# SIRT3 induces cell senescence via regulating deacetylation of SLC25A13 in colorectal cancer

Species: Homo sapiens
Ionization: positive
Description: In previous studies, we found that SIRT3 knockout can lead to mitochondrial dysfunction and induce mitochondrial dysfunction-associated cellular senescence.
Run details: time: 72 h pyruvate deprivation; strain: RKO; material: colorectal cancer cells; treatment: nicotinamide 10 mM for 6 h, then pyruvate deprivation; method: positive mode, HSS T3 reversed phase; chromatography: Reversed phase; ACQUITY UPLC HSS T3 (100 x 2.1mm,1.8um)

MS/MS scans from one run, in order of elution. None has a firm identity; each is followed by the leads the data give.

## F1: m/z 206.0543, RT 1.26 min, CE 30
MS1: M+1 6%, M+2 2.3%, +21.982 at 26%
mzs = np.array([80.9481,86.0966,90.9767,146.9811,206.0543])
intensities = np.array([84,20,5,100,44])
assignment = ["","C5H12N+","","C2H5NaO4P+","C5H14NNaO4P+ (precursor)"]
Which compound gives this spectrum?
Likely Phosphocholine, C[N+](C)(C)CCOP(=O)([O-])O (C5H14NO4P, [M+Na]+). Likely class: Organic phosphoric acids and derivatives. (p = 0.73).
Candidates for C5H14NO4P [M+Na]+, with the chance of each: Phosphocholine, C[N+](C)(C)CCOP(=O)([O-])O, p=0.73; not listed, p=0.27

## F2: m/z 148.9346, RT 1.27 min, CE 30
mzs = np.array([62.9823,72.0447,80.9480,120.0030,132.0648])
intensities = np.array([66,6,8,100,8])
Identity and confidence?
Reads as salt cluster ion (CHO2ClNa3+). (p = 0.97)

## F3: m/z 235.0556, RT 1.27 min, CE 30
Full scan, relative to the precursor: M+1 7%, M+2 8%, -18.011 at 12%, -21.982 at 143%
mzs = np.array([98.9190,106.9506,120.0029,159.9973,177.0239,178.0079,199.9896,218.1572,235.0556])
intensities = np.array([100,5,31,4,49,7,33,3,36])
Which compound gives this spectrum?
Ion formula C6H13KN4NaO2+; adduct and structure open. Another ion of the same compound would help confirm this. Some main peaks are unassigned, so the spectrum may be mixed.
